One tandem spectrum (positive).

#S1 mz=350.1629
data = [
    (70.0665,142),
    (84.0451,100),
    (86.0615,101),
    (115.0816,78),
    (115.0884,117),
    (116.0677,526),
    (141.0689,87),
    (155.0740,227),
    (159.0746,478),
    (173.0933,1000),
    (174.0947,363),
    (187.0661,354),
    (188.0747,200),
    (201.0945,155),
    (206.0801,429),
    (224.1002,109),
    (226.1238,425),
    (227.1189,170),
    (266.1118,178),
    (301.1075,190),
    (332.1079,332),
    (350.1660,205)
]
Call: By mass alone: 86.0615 C4H8NO+, 84.0451 C4H6NO+, 70.0665 C4H8N+. No confident formula. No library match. It comes off at 606 s.

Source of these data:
Organism or sample type: Aspergillus sydowii
MS platform: TripleTOF 5600
Study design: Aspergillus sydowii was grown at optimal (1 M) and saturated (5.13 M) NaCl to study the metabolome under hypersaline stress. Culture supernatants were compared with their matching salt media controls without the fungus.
Sample metadata: strain: EXF-12860; treatment: 1 M NaCl (optimal); method: TripleTOF 5600+ positive, Phenyl-Hexyl nanoLC; time: 4 days; material: culture supernatant
Study: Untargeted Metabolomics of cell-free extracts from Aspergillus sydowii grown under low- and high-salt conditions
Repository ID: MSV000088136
